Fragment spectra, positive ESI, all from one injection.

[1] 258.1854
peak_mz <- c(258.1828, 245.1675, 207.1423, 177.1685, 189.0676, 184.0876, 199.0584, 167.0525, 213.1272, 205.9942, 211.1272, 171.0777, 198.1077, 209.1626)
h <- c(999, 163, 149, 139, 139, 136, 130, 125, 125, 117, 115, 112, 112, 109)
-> Tentative composition C17H24NO+. This scan alone may not settle the call. Some main peaks are unassigned, so the spectrum may be mixed. RT 3.5 min.

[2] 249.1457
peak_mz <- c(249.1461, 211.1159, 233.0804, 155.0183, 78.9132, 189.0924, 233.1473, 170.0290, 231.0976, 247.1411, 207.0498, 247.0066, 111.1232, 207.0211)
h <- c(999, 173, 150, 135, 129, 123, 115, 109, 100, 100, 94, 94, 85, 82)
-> Tentative composition C13H22NaO3+. Another ion of the same compound would help confirm this. RT 3.6 min.

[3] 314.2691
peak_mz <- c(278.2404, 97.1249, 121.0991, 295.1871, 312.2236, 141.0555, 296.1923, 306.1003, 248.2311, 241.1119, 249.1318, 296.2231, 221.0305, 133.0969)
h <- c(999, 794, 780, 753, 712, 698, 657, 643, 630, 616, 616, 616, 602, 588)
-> Tentative composition C18H36NO3+. This scan alone may not settle the call. Some main peaks are unassigned, so the spectrum may be mixed. RT 4.6 min.

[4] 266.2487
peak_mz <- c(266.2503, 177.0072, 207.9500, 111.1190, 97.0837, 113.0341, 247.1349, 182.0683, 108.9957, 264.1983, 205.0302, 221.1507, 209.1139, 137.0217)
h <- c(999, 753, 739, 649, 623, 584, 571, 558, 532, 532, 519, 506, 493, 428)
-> Tentative composition C17H32NO+. Another ion of the same compound would help confirm this. Some main peaks are unassigned, so the spectrum may be mixed. RT 4.6 min.

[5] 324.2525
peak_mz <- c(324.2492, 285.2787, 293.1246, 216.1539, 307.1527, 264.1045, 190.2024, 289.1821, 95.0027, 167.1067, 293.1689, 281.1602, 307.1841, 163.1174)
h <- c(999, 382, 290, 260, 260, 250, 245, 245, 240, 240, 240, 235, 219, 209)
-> Tentative composition C17H35NNaO3+. Another ion of the same compound would help confirm this. Some main peaks are unassigned, so the spectrum may be mixed. RT 4.6 min.

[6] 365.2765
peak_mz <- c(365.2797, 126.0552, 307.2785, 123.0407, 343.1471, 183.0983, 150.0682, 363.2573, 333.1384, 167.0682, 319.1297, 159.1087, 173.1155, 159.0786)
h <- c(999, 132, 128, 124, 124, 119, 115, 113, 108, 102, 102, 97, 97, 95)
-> Tentative composition C19H38N2NaO3+. This scan alone may not settle the call. RT 4.7 min.

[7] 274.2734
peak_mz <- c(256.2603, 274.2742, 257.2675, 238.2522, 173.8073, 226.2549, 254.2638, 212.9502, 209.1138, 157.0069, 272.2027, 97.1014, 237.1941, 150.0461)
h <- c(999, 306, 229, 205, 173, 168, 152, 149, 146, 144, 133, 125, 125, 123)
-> Tentative composition C16H36NO2+. This scan alone may not settle the call. RT 5.1 min.

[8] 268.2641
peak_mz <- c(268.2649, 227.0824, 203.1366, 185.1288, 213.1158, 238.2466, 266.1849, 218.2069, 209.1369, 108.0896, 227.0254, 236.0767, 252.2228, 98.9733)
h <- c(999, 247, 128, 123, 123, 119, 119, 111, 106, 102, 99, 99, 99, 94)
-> Tentative composition C17H34NO+. Another ion of the same compound would help confirm this. RT 5.3 min.

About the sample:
Species: Homo sapiens
Mass spectrometer: maXis
Preparation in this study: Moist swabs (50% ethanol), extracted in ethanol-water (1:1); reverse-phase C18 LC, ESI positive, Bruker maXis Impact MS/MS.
Run details: method: electrospray ionization (positive), C18 reverse phase, maXis Impact; clinical group: healthy; extract: ethanol-water (1:1); material: skin swab
Project: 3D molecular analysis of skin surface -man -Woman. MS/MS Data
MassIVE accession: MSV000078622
